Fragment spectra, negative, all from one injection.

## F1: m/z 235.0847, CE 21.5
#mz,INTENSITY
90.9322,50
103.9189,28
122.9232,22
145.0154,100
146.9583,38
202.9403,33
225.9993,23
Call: Reads as inorganic or metal-containing ion. This scan alone may not settle the call. Elutes at 1457 s.

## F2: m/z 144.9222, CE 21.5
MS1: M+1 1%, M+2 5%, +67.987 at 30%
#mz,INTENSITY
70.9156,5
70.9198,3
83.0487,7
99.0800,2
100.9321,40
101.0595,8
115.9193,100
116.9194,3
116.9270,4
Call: Reads as inorganic or metal-containing ion. Elutes at 1458 s.

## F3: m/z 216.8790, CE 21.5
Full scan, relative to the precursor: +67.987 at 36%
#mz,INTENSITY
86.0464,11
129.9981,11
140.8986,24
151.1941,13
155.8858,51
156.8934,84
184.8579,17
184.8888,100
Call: Reads as inorganic or metal-containing ion. Elutes at 1458 s.

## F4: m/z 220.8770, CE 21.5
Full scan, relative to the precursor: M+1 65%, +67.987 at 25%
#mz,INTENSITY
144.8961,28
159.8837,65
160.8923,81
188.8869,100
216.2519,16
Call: Reads as inorganic or metal-containing ion. Elutes at 1458 s.

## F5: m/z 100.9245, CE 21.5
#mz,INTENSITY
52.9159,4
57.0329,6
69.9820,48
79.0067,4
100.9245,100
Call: Reads as inorganic or metal-containing ion. The spectrum may be mixed. Elutes at 1458 s.

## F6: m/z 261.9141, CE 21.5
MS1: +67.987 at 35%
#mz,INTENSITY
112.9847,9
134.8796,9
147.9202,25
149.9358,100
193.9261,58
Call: Reads as inorganic or metal-containing ion. Elutes at 1458 s.

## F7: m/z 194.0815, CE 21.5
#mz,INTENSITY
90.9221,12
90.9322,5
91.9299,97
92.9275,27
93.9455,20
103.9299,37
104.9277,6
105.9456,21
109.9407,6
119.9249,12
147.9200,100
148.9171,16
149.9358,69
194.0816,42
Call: Reads as inorganic or metal-containing ion. The spectrum may be mixed. Elutes at 1459 s.

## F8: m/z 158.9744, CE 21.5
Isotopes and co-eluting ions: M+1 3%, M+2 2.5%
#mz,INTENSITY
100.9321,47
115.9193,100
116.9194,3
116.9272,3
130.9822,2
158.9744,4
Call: Reads as inorganic or metal-containing ion. Elutes at 1460 s.

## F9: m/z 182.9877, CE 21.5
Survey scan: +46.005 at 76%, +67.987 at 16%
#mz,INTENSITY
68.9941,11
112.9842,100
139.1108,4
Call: Reads as inorganic or metal-containing ion. This scan alone may not settle the call. Elutes at 1460 s.

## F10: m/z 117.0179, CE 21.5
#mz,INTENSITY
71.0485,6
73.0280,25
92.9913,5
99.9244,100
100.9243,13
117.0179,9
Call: Reads as inorganic or metal-containing ion. The spectrum may be mixed. Elutes at 1460 s.

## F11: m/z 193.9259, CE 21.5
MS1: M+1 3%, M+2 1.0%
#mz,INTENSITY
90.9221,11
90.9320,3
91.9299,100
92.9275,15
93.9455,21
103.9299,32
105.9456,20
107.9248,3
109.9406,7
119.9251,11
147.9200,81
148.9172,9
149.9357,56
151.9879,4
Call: Reads as inorganic or metal-containing ion. Elutes at 1461 s.

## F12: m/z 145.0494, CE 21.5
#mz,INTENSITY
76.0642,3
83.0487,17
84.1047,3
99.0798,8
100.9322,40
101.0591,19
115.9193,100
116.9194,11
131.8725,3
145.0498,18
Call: Reads as inorganic or metal-containing ion. This scan alone may not settle the call. The spectrum may be mixed. Elutes at 1463 s.

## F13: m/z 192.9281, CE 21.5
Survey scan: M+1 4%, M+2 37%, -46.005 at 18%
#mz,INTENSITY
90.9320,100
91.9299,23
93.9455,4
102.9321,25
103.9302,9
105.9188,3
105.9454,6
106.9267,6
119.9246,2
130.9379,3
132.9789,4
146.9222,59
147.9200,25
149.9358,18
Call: Reads as inorganic or metal-containing ion. Elutes at 1463 s.

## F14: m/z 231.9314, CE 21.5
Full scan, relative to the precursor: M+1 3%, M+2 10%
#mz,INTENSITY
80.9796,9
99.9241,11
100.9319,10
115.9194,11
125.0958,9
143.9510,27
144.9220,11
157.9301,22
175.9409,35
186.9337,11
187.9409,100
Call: Reads as inorganic or metal-containing ion. Elutes at 1464 s.

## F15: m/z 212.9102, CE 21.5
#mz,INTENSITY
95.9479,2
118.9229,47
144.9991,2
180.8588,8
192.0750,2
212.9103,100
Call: Reads as inorganic or metal-containing ion. Elutes at 1464 s.

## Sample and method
Source: Solanum lycopersicum
Mass spectrometer: Thermo Q Exactive Plus Orbitrap
Material: roots
Treatment: hypoxia (48 h waterlogging)
Method: C30 reversed phase, negative mode
Extract: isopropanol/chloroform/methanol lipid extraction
Strain: Moneymaker
Sample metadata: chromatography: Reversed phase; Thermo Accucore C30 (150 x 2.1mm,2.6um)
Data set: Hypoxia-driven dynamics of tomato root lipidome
